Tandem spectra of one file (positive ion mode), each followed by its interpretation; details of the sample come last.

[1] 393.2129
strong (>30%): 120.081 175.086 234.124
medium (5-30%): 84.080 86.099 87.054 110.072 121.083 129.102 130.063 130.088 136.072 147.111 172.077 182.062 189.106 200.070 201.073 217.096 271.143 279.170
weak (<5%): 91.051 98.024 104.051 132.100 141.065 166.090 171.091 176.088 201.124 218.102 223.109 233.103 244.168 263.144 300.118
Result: Tentatively Asn-Phe-Leu, CC(C)CC(NC(=O)C(Cc1ccccc1)NC(=O)C(N)CC(N)=O)C(=O)O or a related isomer (C19H28N4O5, [M+H]+). Class: Polypeptides. Estimated probability 0.52. Observed at 3.2 min.
Possible structures for C19H28N4O5 [M+H]+ (probability): Asn-Phe-Leu, CC(C)CC(NC(=O)C(Cc1ccccc1)NC(=O)C(N)CC(N)=O)C(=O)O: 0.32; Asn-Phe-Ile, CCC(C)C(NC(=O)C(Cc1ccccc1)NC(=O)C(N)CC(N)=O)C(=O)O: 0.09; not listed: 0.59

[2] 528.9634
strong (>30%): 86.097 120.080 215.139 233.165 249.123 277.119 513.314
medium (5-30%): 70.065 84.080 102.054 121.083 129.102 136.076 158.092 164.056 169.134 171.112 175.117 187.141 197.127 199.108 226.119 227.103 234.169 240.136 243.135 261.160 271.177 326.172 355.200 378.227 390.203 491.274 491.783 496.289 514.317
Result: By mass alone: 169.134 C9H17N2O+, 136.076 C8H10NO+, 120.080 C8H10N+, 86.097 C5H12N+, 70.065 C4H8N+. Formula: undetermined. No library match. Observed at 3.3 min.

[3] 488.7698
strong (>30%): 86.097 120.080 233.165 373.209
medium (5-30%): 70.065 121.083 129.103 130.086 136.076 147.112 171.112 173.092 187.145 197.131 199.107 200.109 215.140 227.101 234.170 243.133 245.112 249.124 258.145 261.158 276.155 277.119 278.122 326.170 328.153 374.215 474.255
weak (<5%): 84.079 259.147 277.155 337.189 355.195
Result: By mass alone: 147.112 C6H15N2O2+, 130.086 C6H12NO2+, 120.080 C8H10N+, 86.097 C5H12N+, 70.065 C4H8N+. Formula: undetermined. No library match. Observed at 3.3 min.

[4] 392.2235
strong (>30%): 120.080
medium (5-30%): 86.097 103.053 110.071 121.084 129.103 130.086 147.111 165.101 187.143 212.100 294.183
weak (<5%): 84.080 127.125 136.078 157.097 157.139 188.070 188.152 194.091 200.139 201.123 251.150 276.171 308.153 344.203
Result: By mass alone: 130.086 C6H12NO2+, 120.080 C8H10N+, 110.071 C5H8N3+, 86.097 C5H12N+. Formula: undetermined. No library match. Observed at 3.3 min.

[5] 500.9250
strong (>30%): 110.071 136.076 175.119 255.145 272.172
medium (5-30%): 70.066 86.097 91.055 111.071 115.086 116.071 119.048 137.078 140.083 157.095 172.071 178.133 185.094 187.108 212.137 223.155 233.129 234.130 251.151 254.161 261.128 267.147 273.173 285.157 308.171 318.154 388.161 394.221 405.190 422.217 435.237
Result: By mass alone: 172.071 C6H10N3O3+, 136.076 C8H10NO+, 115.086 C5H11N2O+, 91.055 C7H7+, 86.097 C5H12N+. Formula: undetermined. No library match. Observed at 3.3 min.

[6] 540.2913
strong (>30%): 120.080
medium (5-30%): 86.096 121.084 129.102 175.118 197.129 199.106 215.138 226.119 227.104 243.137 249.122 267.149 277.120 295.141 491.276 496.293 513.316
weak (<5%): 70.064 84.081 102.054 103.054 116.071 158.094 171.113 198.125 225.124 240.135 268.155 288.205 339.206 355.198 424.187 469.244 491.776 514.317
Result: By mass alone: 129.102 C6H13N2O+, 120.080 C8H10N+, 86.096 C5H12N+. Formula: undetermined. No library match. Observed at 3.3 min.

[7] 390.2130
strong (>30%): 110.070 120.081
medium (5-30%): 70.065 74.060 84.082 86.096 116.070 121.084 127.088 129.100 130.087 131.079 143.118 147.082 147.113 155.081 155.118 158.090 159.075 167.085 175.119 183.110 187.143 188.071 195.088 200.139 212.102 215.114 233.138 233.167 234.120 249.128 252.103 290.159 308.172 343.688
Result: By mass alone: 120.081 C8H10N+, 116.070 C5H10NO2+, 86.096 C5H12N+, 74.060 C3H8NO+, 70.065 C4H8N+. Formula: undetermined. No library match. Observed at 3.3 min.

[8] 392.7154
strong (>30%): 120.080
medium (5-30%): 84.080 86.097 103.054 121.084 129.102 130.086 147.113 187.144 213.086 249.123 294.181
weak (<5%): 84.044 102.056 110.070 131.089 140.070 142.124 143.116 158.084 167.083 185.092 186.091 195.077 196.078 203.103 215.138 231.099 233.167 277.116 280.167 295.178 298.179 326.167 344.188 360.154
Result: By mass alone: 147.113 C6H15N2O2+, 130.086 C6H12NO2+, 129.102 C6H13N2O+, 120.080 C8H10N+, 103.054 C8H7+. Formula: undetermined. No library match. Observed at 3.3 min.

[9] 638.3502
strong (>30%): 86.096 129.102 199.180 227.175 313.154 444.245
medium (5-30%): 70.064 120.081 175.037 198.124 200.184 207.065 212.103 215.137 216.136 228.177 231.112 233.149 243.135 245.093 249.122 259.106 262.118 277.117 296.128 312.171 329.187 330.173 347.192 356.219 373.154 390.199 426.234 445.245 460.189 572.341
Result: By mass alone: 120.081 C8H10N+, 86.096 C5H12N+, 70.064 C4H8N+. Formula: undetermined. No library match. Observed at 3.4 min.

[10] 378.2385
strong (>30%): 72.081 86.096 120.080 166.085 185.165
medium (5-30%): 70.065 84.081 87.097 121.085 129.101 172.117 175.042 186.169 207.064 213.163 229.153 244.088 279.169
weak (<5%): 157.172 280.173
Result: Tentatively Val-Ile-Phe, CCC(C)C(NC(=O)C(N)C(C)C)C(=O)NC(Cc1ccccc1)C(=O)O or a related isomer (C20H31N3O4, [M+H]+). Class: Polypeptides. Estimated probability 0.52. Observed at 3.4 min.
Possible structures for C20H31N3O4 [M+H]+ (probability): Val-Leu-Phe, CC(C)CC(NC(=O)C(N)C(C)C)C(=O)NC(Cc1ccccc1)C(=O)O: 0.19; Val-Ile-Phe, CCC(C)C(NC(=O)C(N)C(C)C)C(=O)NC(Cc1ccccc1)C(=O)O: 0.08; not listed: 0.73

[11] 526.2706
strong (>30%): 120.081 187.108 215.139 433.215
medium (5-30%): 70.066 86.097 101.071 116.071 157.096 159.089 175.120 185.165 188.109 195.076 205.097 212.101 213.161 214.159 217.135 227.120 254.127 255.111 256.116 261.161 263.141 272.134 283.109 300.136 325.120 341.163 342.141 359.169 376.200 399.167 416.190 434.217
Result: By mass alone: 120.081 C8H10N+, 116.071 C5H10NO2+, 101.071 C4H9N2O+, 86.097 C5H12N+, 70.066 C4H8N+. Formula: undetermined. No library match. Observed at 3.4 min.

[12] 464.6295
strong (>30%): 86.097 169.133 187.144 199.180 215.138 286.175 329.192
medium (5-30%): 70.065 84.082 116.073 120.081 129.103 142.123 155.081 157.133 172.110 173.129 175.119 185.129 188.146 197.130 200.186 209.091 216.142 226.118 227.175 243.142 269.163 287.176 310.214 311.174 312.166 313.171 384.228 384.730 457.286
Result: By mass alone: 155.081 C7H11N2O2+, 120.081 C8H10N+, 86.097 C5H12N+, 70.065 C4H8N+. Formula: undetermined. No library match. Observed at 3.5 min.

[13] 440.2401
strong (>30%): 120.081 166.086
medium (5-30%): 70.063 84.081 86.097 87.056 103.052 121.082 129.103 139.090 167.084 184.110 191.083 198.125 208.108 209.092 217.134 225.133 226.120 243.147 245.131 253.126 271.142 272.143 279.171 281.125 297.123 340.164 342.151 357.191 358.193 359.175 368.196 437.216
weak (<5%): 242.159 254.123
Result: By mass alone: 129.103 C6H13N2O+, 120.081 C8H10N+, 87.056 C3H7N2O+, 86.097 C5H12N+, 84.081 C5H10N+. Formula: undetermined. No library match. Observed at 3.7 min.

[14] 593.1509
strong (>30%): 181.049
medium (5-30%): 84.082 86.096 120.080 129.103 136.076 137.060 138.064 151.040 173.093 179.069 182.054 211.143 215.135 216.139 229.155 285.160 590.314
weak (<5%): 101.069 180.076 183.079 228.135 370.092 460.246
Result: By mass alone: 137.060 C8H9O2+, 136.076 C8H10NO+, 129.103 C6H13N2O+, 86.096 C5H12N+. Formula: undetermined. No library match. Observed at 3.7 min.

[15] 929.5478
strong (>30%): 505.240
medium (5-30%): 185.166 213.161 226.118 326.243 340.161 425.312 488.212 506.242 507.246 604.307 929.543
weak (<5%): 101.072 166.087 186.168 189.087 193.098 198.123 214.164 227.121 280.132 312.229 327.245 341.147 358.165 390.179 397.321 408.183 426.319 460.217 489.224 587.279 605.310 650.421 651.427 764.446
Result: C45H73N10O11+; most likely C45H72N10O11 as [M+H]+. No structure assigned. Estimated probability 0.74. Observed at 3.8 min.

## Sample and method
Sample origin: Acinonyx jubatus
Acquired on: maXis
Treatment: pre-transition diet
Health: unhealthy (liver necrosis syndrome or other condition)
Material: feces
Title: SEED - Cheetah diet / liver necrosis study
Tags: cheetah, liver, diet, food, fecal
